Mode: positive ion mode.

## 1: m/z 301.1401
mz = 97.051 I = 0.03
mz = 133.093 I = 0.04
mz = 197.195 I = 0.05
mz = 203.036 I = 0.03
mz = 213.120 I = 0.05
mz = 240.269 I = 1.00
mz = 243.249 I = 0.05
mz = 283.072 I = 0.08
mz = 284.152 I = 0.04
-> Best ion formula, uncertain: C16H22NaO4+. This scan alone may not settle the call. RT = 11.0 min

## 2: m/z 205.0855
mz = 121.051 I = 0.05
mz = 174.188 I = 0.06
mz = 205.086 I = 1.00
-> Best ion formula, uncertain: C12H13O3+. This scan alone may not settle the call. RT = 11.0 min

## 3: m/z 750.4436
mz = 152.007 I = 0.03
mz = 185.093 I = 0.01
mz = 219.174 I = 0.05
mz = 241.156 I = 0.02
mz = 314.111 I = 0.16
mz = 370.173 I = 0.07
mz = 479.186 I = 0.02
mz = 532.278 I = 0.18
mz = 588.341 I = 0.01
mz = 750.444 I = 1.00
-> Main product ions: 532.278 C29H39N3NaO5+, 370.173 C18H25N3NaO4+, 314.111 C14H17N3NaO4+, 219.174 C15H23O+. Ion C44H61N3NaO6+, likely [M+Na]+ of C44H61N3O6; structure open. RT = 11.0 min.
Chance of each structure for C44H61N3O6 [M+Na]+: CC(C)(C)c1cc(Cn2c(=O)n(Cc3cc(C(C)(C)C)c(O)c(C(C)(C)C)c3)c(=O)n(Cc3cc(C(C)(C)C)c(O)c(C(C)(C)C)c3)c2=O)ccc1O, p=0.24; CCCCc1cc(O)ccc1Cn1c(=O)n(Cc2cc(CCCC)c(O)c(CCCC)c2)c(=O)n(Cc2cc(CCCC)c(O)c(CCCC)c2)c1=O, p=0.03; not listed, p=0.73

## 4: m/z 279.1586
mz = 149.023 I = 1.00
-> [M+H]+ of C16H22O4; a weak lead is Dibutyl phthalate, CCCCOC(=O)c1ccccc1C(=O)OCCCC or something close to it. Class: Benzene and substituted derivatives. RT = 11.0 min.
Chance of each structure for C16H22O4 [M+H]+: Dibutyl phthalate, CCCCOC(=O)c1ccccc1C(=O)OCCCC, p=0.52; Diisobutyl phthalate, CC(C)COC(=O)c1ccccc1C(=O)OCC(C)C, p=0.07; MEHP, CCCCC(CC)COC(=O)c1ccccc1C(=O)O, p=0.05; not listed, p=0.36

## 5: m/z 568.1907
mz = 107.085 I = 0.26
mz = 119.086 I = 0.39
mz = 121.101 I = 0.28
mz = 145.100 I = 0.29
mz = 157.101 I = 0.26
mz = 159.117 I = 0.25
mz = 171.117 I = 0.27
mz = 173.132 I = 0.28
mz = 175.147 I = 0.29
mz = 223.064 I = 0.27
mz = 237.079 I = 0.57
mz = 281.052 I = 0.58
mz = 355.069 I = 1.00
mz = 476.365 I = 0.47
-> Low-mass fragments fit 171.117 C13H15+, 121.101 C9H13+, 119.086 C9H11+. No formula scored well. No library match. RT = 11.1 min

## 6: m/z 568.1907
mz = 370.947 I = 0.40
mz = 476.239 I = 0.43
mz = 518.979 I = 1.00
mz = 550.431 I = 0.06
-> Reads as siloxane background ion. This scan alone may not settle the call. RT = 11.1 min

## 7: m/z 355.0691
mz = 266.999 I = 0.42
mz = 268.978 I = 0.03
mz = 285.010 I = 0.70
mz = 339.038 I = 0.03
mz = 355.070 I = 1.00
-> Reads as siloxane background ion. RT = 11.1 min

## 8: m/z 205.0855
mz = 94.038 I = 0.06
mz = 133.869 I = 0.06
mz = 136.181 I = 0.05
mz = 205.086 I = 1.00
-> Best ion formula, uncertain: C12H13O3+. This scan alone may not settle the call. RT = 11.2 min

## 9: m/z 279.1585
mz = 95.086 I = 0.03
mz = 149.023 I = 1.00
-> [M+H]+ of C16H22O4; a weak lead is Dibutyl phthalate, CCCCOC(=O)c1ccccc1C(=O)OCCCC or something close to it. RT = 11.2 min.
Chance of each structure for C16H22O4 [M+H]+: Dibutyl phthalate, CCCCOC(=O)c1ccccc1C(=O)OCCCC, p=0.52; Diisobutyl phthalate, CC(C)COC(=O)c1ccccc1C(=O)OCC(C)C, p=0.07; MEHP, CCCCC(CC)COC(=O)c1ccccc1C(=O)O, p=0.05; not listed, p=0.36

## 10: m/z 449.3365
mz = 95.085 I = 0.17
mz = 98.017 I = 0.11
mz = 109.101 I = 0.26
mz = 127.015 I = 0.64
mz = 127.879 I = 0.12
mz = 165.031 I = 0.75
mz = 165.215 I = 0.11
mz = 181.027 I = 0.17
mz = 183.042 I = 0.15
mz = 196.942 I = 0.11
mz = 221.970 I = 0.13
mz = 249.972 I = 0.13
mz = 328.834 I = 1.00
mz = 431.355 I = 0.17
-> Best ion formula, uncertain: C26H45N2O4+. This scan alone may not settle the call. RT = 11.3 min

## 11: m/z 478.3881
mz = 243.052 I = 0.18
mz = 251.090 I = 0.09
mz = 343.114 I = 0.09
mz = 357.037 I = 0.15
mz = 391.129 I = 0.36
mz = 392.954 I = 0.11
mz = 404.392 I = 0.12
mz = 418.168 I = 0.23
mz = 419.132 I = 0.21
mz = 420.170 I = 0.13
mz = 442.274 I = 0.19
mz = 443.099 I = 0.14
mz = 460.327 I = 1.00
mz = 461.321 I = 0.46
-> Best ion formula, uncertain: C29H52NO4+. Much of the strong signal is not assigned to this ion. RT = 11.3 min

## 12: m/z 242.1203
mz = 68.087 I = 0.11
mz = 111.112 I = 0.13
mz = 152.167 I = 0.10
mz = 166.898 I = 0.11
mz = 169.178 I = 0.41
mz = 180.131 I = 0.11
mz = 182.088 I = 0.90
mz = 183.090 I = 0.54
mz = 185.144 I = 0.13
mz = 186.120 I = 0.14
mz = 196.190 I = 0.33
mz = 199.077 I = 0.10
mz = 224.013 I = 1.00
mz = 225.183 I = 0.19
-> Best ion formula, uncertain: C12H20NO2S+. This scan alone may not settle the call. Much of the strong signal is not assigned to this ion. RT = 11.3 min

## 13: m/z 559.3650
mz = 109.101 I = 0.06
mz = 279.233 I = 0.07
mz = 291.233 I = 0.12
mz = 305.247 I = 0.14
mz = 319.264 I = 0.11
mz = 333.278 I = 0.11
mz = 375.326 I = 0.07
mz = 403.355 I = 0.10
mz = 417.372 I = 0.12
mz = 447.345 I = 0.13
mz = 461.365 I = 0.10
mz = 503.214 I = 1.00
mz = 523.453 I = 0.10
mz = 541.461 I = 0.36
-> Low-mass fragments fit 109.101 C8H13+. No formula scored well. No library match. RT = 11.4 min

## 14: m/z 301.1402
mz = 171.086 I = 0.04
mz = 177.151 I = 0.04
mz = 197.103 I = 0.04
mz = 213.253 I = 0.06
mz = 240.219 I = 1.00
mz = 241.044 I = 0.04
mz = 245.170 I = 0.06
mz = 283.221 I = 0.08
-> The ion is C16H22NaO4+. This ion alone may not settle the call. RT = 11.4 min

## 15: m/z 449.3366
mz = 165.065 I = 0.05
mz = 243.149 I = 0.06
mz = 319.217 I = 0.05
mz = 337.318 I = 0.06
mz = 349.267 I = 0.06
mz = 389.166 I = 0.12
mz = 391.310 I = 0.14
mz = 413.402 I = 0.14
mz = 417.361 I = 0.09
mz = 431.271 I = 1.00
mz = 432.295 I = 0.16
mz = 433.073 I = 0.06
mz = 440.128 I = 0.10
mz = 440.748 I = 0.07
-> The ion is C26H45N2O4+. This scan alone may not settle the call. Much of the strong signal is not assigned to this ion. RT = 11.4 min

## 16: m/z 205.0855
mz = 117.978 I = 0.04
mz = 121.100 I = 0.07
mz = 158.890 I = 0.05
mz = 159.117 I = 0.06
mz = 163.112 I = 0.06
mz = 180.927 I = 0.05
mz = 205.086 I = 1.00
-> Best ion formula, uncertain: C12H13O3+. RT = 11.5 min

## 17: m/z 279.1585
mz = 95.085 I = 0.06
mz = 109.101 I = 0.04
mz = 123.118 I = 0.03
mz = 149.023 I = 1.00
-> Main product ions: 149.023 C8H5O3+, 95.085 C7H11+. [M+H]+ of C16H22O4; a weak lead is Dibutyl phthalate, CCCCOC(=O)c1ccccc1C(=O)OCCCC or something close to it. Class: Benzene and substituted derivatives. RT = 11.6 min.
Chance of each structure for C16H22O4 [M+H]+: Dibutyl phthalate, CCCCOC(=O)c1ccccc1C(=O)OCCCC, p=0.52; Diisobutyl phthalate, CC(C)COC(=O)c1ccccc1C(=O)OCC(C)C, p=0.07; MEHP, CCCCC(CC)COC(=O)c1ccccc1C(=O)O, p=0.05; not listed, p=0.36

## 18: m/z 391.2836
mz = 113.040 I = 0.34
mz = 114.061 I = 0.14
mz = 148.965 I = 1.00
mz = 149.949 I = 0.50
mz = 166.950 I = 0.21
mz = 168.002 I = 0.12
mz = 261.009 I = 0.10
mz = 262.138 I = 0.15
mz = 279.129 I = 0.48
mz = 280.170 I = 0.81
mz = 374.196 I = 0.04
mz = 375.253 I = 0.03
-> Best ion formula, uncertain: C24H39O4+. This scan alone may not settle the call. Much of the strong signal is not assigned to this ion. RT = 11.6 min

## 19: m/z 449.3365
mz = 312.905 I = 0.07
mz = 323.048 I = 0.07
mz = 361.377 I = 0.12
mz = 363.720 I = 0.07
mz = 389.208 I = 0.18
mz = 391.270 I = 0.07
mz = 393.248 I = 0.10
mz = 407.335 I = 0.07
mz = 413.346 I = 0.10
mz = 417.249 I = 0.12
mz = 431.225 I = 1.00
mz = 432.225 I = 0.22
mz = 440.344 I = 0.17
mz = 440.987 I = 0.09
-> Best ion formula, uncertain: C26H45N2O4+. This scan alone may not settle the call. Much of the strong signal is not assigned to this ion. RT = 11.6 min

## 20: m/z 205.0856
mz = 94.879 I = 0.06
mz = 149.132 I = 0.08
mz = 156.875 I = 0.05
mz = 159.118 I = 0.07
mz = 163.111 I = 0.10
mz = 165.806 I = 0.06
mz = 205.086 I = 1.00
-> Best ion formula, uncertain: C12H13O3+. This scan alone may not settle the call. RT = 11.6 min

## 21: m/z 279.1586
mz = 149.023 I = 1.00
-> [M+H]+ of C16H22O4; a weak lead is Dibutyl phthalate, CCCCOC(=O)c1ccccc1C(=O)OCCCC or something close to it. Class: Benzene and substituted derivatives. RT = 11.7 min.
Chance of each structure for C16H22O4 [M+H]+: Dibutyl phthalate, CCCCOC(=O)c1ccccc1C(=O)OCCCC, p=0.52; Diisobutyl phthalate, CC(C)COC(=O)c1ccccc1C(=O)OCC(C)C, p=0.07; MEHP, CCCCC(CC)COC(=O)c1ccccc1C(=O)O, p=0.05; not listed, p=0.36

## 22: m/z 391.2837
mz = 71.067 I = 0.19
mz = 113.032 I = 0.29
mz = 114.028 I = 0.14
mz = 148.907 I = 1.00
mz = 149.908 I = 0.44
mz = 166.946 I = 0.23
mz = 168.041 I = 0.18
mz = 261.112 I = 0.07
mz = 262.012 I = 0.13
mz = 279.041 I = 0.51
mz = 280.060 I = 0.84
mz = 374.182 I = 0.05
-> Best ion formula, uncertain: C24H39O4+. This scan alone may not settle the call. Much of the strong signal is not assigned to this ion. RT = 11.7 min

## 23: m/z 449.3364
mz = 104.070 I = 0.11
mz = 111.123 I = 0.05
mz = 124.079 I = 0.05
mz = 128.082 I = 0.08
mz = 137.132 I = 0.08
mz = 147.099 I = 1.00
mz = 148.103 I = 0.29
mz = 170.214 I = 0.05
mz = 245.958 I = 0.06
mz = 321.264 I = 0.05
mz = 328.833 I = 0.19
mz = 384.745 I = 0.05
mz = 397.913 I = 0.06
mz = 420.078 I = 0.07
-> Best ion formula, uncertain: C26H45N2O4+. This scan alone may not settle the call. Much of the strong signal is not assigned to this ion. RT = 11.7 min

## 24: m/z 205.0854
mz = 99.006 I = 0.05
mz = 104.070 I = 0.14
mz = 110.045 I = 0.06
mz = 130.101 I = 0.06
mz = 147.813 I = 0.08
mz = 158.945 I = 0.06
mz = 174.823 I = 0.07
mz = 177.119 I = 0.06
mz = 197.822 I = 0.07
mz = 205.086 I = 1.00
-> Best ion formula, uncertain: C12H13O3+. This scan alone may not settle the call. RT = 11.8 min

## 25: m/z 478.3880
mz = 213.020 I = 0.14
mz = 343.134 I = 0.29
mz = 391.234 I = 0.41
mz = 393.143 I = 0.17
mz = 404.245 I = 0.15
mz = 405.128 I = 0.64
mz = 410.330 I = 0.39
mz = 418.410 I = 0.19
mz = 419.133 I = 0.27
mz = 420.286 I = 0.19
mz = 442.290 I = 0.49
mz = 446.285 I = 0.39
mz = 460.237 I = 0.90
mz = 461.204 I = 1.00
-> Best ion formula, uncertain: C29H52NO4+. Much of the strong signal is not assigned to this ion. RT = 11.8 min

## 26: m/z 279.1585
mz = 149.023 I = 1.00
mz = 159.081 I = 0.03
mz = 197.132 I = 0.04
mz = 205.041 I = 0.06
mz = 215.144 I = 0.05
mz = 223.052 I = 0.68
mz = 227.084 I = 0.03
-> [M+H]+ of C16H22O4; a weak lead is Dibutyl phthalate, CCCCOC(=O)c1ccccc1C(=O)OCCCC or something close to it. Class: Benzene and substituted derivatives. RT = 12.1 min.
Chance of each structure for C16H22O4 [M+H]+: Dibutyl phthalate, CCCCOC(=O)c1ccccc1C(=O)OCCCC, p=0.52; Diisobutyl phthalate, CC(C)COC(=O)c1ccccc1C(=O)OCC(C)C, p=0.09; Octyl hydrogen phthalate, CCCCCCCCOC(=O)c1ccccc1C(=O)O, p=0.04; not listed, p=0.35

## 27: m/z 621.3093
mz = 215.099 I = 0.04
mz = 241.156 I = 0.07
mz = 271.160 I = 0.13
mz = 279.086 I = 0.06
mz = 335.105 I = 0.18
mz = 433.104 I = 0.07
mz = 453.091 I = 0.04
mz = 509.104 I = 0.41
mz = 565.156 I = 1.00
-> The ion is C33H51O7P2+. This scan alone may not settle the call. Much of the strong signal is not assigned to this ion. RT = 12.2 min

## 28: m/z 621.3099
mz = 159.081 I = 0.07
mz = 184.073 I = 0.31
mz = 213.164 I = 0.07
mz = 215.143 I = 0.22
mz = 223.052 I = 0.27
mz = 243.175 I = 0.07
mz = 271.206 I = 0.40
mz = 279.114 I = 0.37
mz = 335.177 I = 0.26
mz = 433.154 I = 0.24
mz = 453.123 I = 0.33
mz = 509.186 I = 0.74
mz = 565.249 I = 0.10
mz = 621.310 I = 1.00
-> Precursor loses C4H8 to 565.249. Formula candidates: C33H51O7P2+ (score 0.19, explains 100%). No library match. RT = 12.3 min

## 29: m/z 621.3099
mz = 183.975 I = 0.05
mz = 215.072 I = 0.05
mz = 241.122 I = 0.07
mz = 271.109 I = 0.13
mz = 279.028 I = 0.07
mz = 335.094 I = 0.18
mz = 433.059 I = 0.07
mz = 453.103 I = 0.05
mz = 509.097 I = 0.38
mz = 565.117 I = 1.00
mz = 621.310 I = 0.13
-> The ion is C33H51O7P2+. This scan alone may not settle the call. Much of the strong signal is not assigned to this ion. RT = 12.3 min

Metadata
Species: Homo sapiens
Acquired on: LTQ Velos ETD
Preparation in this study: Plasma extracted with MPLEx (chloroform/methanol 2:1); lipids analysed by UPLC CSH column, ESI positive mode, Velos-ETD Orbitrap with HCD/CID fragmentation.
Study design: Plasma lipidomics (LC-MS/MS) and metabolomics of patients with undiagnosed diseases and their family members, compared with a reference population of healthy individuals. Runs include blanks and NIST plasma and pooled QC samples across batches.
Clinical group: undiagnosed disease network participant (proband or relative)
Method: LC-MS/MS lipidomics, positive mode
Material: blood plasma
Data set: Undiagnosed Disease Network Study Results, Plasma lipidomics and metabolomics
